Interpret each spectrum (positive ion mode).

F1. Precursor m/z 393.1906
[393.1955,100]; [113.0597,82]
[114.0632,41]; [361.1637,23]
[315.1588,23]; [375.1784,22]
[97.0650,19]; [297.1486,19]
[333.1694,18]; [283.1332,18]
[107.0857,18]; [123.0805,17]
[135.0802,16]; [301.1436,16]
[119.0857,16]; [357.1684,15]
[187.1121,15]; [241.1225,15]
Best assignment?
Neutral losses: CH4O to 361.1637, C2H4O2 to 333.1694. Low-mass fragments fit 135.0802 C9H11O+, 123.0805 C8H11O+, 119.0857 C9H11+, 113.0597 C6H9O2+, 107.0857 C8H11+, 97.0650 C6H9O+. RT 8.6 min.

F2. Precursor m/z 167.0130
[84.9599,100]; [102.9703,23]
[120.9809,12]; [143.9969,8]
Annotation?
Likely inorganic or metal-containing ion. Estimated probability 0.80. RT 8.6 min.

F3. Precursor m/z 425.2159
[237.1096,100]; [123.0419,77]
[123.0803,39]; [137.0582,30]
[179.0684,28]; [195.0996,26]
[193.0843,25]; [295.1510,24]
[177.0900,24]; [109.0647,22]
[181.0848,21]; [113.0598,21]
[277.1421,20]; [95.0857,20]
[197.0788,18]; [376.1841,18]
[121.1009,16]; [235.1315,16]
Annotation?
Ion formula probably C20H34NaO8+. This scan alone may not settle the call. Estimated probability 0.64. RT 8.8 min.
Peaks:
95.0857: C7H11+
109.0647: C7H9O+
113.0598: C6H9O2+
121.1009: C9H13+
123.0419: C5H8NaO2+
123.0803: C8H11O+
137.0582: C6H10NaO2+
179.0684: C8H12NaO3+
193.0843: C9H14NaO3+
195.0996: C9H16NaO3+
197.0788: C8H14NaO4+
235.1315: C12H20NaO3+
237.1096: C11H18NaO4+
277.1421: C14H22NaO4+
295.1510: C14H24NaO5+

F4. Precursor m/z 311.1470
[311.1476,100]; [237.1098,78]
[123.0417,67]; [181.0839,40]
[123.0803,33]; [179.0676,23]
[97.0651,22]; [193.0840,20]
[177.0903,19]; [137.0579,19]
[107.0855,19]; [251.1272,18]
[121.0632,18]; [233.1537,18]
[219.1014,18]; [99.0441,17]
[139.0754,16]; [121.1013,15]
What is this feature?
Ion formula probably C14H24NaO6+. Estimated probability 0.77. RT 8.7 min.
Peaks:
97.0651: C6H9O+
99.0441: C5H7O2+
107.0855: C8H11+
121.0632: C6H10NaO+
121.1013: C9H13+
123.0417: C5H8NaO2+
123.0803: C8H11O+
137.0579: C6H10NaO2+
139.0754: C8H11O2+
177.0903: C11H13O2+
179.0676: C8H12NaO3+
181.0839: C8H14NaO3+
193.0840: C9H14NaO3+
219.1014: C13H15O3+
237.1098: C11H18NaO4+
251.1272: C14H19O4+
311.1476: precursor

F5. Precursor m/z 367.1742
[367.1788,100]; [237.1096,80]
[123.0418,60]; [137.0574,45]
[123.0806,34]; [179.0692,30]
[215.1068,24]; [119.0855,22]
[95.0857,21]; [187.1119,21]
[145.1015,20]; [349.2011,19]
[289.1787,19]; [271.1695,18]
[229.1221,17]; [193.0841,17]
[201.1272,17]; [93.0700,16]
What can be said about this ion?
Neutral losses: C6H12O6 to 187.1119. Low-mass fragments fit 145.1015 C11H13+, 123.0806 C8H11O+, 119.0855 C9H11+, 95.0857 C7H11+, 93.0700 C7H9+. RT 8.8 min.

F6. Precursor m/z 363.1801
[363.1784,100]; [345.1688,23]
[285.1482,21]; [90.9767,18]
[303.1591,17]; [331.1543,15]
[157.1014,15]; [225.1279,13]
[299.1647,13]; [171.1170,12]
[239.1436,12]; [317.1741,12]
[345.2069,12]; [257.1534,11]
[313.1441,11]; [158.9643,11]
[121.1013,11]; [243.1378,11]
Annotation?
Ion C20H27O6+, likely [M+H]+ of C20H26O6; structure open. Estimated probability 0.83. RT 8.6 min.
Peaks:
121.1013: C9H13+
157.1014: C12H13+
171.1170: C13H15+
225.1279: C16H17O+
239.1436: C17H19O+
243.1378: C16H19O2+
257.1534: C17H21O2+
285.1482: C18H21O3+
299.1647: C19H23O3+
303.1591: C18H23O4+
313.1441: C19H21O4+
317.1741: C19H25O4+
331.1543: C19H23O5+
345.1688: C20H25O5+
363.1784: precursor

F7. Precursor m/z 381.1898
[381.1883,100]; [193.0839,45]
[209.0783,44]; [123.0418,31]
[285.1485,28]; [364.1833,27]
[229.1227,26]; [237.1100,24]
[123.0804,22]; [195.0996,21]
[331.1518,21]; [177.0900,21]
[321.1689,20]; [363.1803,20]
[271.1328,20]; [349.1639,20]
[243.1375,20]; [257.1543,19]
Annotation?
Ion C18H30NaO7+, likely [M+Na]+ of C18H30O7; structure open. This scan alone may not settle the call. Estimated probability 0.85. RT 8.6 min.
Peaks:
123.0418: C5H8NaO2+
123.0804: C8H11O+
193.0839: C9H14NaO3+
195.0996: C9H16NaO3+
209.0783: C9H14NaO4+
229.1227: C15H17O2+
237.1100: C11H18NaO4+
243.1375: C16H19O2+
257.1543: C17H21O2+
271.1328: C17H19O3+
285.1485: C18H21O3+
321.1689: C18H25O5+
381.1883: precursor

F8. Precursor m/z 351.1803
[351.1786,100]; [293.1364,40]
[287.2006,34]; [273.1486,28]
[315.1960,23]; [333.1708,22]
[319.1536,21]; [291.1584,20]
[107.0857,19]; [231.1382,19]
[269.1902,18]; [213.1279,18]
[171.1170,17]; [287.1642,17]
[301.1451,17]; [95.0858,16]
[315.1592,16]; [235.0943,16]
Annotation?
Ion formula C19H27O6+; adduct and structure open. This scan alone may not settle the call. Estimated probability 0.91. RT 8.4 min.
Peaks:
95.0858: C7H11+
107.0857: C8H11+
171.1170: C13H15+
213.1279: C15H17O+
231.1382: C15H19O2+
273.1486: C17H21O3+
287.1642: C18H23O3+
291.1584: C17H23O4+
315.1592: C19H23O4+
319.1536: C18H23O5+
333.1708: C19H25O5+
351.1786: precursor

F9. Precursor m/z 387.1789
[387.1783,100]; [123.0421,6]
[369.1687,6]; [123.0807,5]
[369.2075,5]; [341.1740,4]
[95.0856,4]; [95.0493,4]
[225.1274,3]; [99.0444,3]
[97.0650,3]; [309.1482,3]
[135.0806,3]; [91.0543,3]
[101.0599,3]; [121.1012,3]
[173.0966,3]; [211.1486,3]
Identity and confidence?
Ion formula probably C20H28NaO6+. This scan alone may not settle the call. Estimated probability 0.77. RT 8.4 min.
Peaks:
91.0543: C7H7+
95.0493: C6H7O+
95.0856: C7H11+
97.0650: C6H9O+
99.0444: C5H7O2+
101.0599: C5H9O2+
121.1012: C9H13+
123.0421: C5H8NaO2+
123.0807: C8H11O+
135.0806: C9H11O+
173.0966: C12H13O+
211.1486: C16H19+
225.1274: C16H17O+
309.1482: C20H21O3+
369.1687: C20H26NaO5+
387.1783: precursor

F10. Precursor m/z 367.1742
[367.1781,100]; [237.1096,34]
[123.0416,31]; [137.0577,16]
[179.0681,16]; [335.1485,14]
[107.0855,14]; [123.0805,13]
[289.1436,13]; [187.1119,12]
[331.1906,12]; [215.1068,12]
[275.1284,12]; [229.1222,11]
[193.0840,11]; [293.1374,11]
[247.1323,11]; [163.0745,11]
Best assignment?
Neutral losses: CH4O to 335.1485, C6H12O6 to 187.1119. Low-mass fragments fit 123.0805 C8H11O+, 107.0855 C8H11+. RT 8.5 min.

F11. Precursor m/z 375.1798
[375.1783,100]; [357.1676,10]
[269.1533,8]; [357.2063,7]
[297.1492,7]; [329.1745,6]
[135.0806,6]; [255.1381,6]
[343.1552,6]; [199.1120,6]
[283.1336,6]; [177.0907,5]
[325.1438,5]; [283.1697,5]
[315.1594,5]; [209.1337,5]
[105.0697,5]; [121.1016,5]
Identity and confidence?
Ion C21H27O6+, likely [M+H]+ of C21H26O6; structure open. Estimated probability 0.74. RT 8.7 min.
Peaks:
105.0697: C8H9+
121.1016: C9H13+
135.0806: C9H11O+
177.0907: C11H13O2+
199.1120: C14H15O+
255.1381: C17H19O2+
269.1533: C18H21O2+
283.1336: C18H19O3+
283.1697: C19H23O2+
297.1492: C19H21O3+
315.1594: C19H23O4+
325.1438: C20H21O4+
329.1745: C20H25O4+
343.1552: C20H23O5+
375.1783: precursor

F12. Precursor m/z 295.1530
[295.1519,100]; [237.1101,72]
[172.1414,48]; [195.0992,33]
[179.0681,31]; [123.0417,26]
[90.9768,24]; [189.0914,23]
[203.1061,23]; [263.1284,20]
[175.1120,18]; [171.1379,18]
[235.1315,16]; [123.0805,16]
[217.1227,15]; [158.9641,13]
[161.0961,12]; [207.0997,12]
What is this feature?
Neutral losses: C2H4O2 to 235.1315. Low-mass fragments fit 171.1379 C10H19O2+, 123.0805 C8H11O+. RT 8.7 min.

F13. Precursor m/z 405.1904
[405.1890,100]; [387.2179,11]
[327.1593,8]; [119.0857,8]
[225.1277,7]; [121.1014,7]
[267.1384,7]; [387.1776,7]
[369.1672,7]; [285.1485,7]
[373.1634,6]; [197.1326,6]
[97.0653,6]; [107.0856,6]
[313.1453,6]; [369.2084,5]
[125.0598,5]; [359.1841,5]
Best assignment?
Ion C22H29O7+, likely [M+H]+ of C22H28O7; structure open. Estimated probability 0.83. RT 8.7 min.
Peaks:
97.0653: C6H9O+
107.0856: C8H11+
119.0857: C9H11+
121.1014: C9H13+
125.0598: C7H9O2+
197.1326: C15H17+
225.1277: C16H17O+
267.1384: C18H19O2+
285.1485: C18H21O3+
327.1593: C20H23O4+
405.1890: precursor

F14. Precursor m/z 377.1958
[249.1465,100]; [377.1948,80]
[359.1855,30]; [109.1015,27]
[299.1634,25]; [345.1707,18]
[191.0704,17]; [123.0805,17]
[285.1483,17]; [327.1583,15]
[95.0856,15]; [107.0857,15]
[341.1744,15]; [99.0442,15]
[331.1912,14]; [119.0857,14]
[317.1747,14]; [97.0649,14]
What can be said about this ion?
Ion C21H29O6+, likely [M+H]+ of C21H28O6; structure open. Estimated probability 0.77. RT 8.8 min.
Peaks:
95.0856: C7H11+
97.0649: C6H9O+
99.0442: C5H7O2+
107.0857: C8H11+
109.1015: C8H13+
119.0857: C9H11+
123.0805: C8H11O+
191.0704: C11H11O3+
285.1483: C18H21O3+
299.1634: C19H23O3+
317.1747: C19H25O4+
327.1583: C20H23O4+
331.1912: C20H27O4+
341.1744: C21H25O4+
345.1707: C20H25O5+
359.1855: C21H27O5+
377.1948: precursor

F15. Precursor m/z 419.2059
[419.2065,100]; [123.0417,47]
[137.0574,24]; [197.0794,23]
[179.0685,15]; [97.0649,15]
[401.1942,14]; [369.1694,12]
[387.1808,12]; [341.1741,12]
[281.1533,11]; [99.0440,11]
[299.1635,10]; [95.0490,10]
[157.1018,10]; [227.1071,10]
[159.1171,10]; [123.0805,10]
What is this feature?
Neutral losses: CH4O to 387.1808. Low-mass fragments fit 159.1171 C12H15+, 157.1018 C12H13+, 123.0805 C8H11O+, 99.0440 C5H7O2+, 97.0649 C6H9O+, 95.0490 C6H7O+. RT 8.8 min.

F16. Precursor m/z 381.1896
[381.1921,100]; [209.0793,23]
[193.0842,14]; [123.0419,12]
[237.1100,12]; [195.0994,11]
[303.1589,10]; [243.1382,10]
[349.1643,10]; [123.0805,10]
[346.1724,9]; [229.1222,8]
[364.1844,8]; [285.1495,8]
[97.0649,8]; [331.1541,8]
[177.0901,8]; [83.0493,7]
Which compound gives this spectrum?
Neutral losses: CH4O to 349.1643. Low-mass fragments fit 123.0805 C8H11O+, 97.0649 C6H9O+, 83.0493 C5H7O+. RT 8.7 min.

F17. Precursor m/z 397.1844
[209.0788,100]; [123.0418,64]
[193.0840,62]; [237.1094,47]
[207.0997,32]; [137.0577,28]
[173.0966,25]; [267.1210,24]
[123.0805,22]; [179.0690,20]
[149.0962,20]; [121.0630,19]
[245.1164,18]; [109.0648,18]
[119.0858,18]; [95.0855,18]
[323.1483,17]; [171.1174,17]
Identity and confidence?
Ion C18H30NaO8+, likely [M+Na]+ of C18H30O8; structure open. Estimated probability 0.82. RT 8.5 min.
Peaks:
95.0855: C7H11+
109.0648: C7H9O+
119.0858: C9H11+
121.0630: C6H10NaO+
123.0418: C5H8NaO2+
123.0805: C8H11O+
137.0577: C6H10NaO2+
149.0962: C10H13O+
171.1174: C13H15+
173.0966: C12H13O+
179.0690: C8H12NaO3+
193.0840: C9H14NaO3+
207.0997: C10H16NaO3+
209.0788: C9H14NaO4+
237.1094: C11H18NaO4+
245.1164: C15H17O3+
267.1210: C12H20NaO5+
323.1483: C17H23O6+

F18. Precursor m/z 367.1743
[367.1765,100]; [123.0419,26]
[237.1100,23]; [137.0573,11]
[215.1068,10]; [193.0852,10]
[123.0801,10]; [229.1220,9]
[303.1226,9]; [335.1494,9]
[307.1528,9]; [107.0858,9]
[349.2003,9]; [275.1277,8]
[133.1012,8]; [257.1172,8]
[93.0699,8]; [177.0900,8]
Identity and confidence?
Neutral losses: C2H4O2 to 307.1528. Low-mass fragments fit 133.1012 C10H13+, 123.0801 C8H11O+, 107.0858 C8H11+, 93.0699 C7H9+. RT 8.6 min.

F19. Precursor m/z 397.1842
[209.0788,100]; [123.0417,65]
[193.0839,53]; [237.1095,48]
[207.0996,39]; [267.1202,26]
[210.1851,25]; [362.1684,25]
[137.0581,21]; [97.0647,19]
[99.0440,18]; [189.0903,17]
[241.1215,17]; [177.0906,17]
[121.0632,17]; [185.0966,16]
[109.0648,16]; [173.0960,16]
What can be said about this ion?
Ion C18H30NaO8+, likely [M+Na]+ of C18H30O8; structure open. Estimated probability 0.83. RT 8.6 min.
Peaks:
97.0647: C6H9O+
99.0440: C5H7O2+
109.0648: C7H9O+
121.0632: C6H10NaO+
123.0417: C5H8NaO2+
137.0581: C6H10NaO2+
173.0960: C12H13O+
177.0906: C11H13O2+
185.0966: C13H13O+
189.0903: C12H13O2+
193.0839: C9H14NaO3+
207.0996: C10H16NaO3+
209.0788: C9H14NaO4+
237.1095: C11H18NaO4+
241.1215: C16H17O2+
267.1202: C12H20NaO5+

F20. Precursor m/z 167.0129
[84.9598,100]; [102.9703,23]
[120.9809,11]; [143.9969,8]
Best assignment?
Likely inorganic or metal-containing ion. Estimated probability 0.80. RT 8.8 min.

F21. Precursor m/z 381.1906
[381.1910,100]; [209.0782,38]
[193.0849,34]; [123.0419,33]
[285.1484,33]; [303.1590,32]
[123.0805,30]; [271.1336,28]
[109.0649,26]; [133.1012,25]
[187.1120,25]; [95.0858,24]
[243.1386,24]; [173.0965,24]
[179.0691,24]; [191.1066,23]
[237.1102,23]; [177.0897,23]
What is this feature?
Ion formula C20H29O7+; adduct and structure open. Another ion of the same compound would help confirm this. Estimated probability 0.91. RT 8.4 min.
Peaks:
95.0858: C7H11+
109.0649: C7H9O+
123.0805: C8H11O+
133.1012: C10H13+
173.0965: C12H13O+
187.1120: C13H15O+
191.1066: C12H15O2+
243.1386: C16H19O2+
271.1336: C17H19O3+
285.1484: C18H21O3+
303.1590: C18H23O4+
381.1910: precursor

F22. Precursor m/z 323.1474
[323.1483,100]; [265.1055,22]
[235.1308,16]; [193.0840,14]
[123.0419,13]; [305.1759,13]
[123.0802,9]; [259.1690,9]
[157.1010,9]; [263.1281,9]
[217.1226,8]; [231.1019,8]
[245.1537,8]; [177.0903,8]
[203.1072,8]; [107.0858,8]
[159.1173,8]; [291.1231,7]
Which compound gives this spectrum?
Ion C15H24NaO6+, likely [M+Na]+ of C15H24O6; structure open. This scan alone may not settle the call. Estimated probability 0.76. RT 8.6 min.
Peaks:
107.0858: C8H11+
123.0419: C5H8NaO2+
123.0802: C8H11O+
157.1010: C12H13+
159.1173: C12H15+
177.0903: C11H13O2+
193.0840: C9H14NaO3+
203.1072: C13H15O2+
217.1226: C14H17O2+
231.1019: C14H15O3+
235.1308: C12H20NaO3+
263.1281: C15H19O4+
265.1055: C12H18NaO5+
323.1483: precursor

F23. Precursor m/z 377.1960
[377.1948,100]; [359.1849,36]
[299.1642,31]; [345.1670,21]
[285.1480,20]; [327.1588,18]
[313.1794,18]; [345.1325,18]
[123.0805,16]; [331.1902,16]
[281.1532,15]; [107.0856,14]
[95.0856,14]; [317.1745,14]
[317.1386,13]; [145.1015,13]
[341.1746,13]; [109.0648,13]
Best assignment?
Ion C21H29O6+, likely [M+H]+ of C21H28O6; structure open. Class: Prenol lipids. Estimated probability 0.83. RT 8.5 min.
Peaks:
95.0856: C7H11+
107.0856: C8H11+
109.0648: C7H9O+
123.0805: C8H11O+
145.1015: C11H13+
281.1532: C19H21O2+
285.1480: C18H21O3+
299.1642: C19H23O3+
313.1794: C20H25O3+
317.1386: C18H21O5+
317.1745: C19H25O4+
327.1588: C20H23O4+
331.1902: C20H27O4+
341.1746: C21H25O4+
359.1849: C21H27O5+
377.1948: precursor

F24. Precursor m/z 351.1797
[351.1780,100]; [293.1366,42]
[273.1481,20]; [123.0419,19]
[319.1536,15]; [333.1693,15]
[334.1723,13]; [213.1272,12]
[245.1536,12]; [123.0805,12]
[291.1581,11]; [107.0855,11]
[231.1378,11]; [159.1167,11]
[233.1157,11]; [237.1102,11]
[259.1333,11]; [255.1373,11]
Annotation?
Neutral losses: H2O to 333.1693, CH4O to 319.1536, C2H4O2 to 291.1581. Low-mass fragments fit 159.1167 C12H15+, 123.0805 C8H11O+, 107.0855 C8H11+. RT 8.7 min.

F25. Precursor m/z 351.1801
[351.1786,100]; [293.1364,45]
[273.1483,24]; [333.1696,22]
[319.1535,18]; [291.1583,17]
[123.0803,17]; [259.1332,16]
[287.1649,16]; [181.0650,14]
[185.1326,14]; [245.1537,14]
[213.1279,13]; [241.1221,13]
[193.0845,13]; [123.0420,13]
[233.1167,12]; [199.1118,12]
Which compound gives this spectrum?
Ion formula C19H27O6+; adduct and structure open. This scan alone may not settle the call. Estimated probability 0.91. RT 8.5 min.
Peaks:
123.0803: C8H11O+
181.0650: C13H9O+
185.1326: C14H17+
199.1118: C14H15O+
213.1279: C15H17O+
233.1167: C14H17O3+
241.1221: C16H17O2+
245.1537: C16H21O2+
259.1332: C16H19O3+
273.1483: C17H21O3+
287.1649: C18H23O3+
291.1583: C17H23O4+
319.1535: C18H23O5+
333.1696: C19H25O5+
351.1786: precursor

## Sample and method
Source given for the study: environmental samples
Instrument: Q Exactive
Study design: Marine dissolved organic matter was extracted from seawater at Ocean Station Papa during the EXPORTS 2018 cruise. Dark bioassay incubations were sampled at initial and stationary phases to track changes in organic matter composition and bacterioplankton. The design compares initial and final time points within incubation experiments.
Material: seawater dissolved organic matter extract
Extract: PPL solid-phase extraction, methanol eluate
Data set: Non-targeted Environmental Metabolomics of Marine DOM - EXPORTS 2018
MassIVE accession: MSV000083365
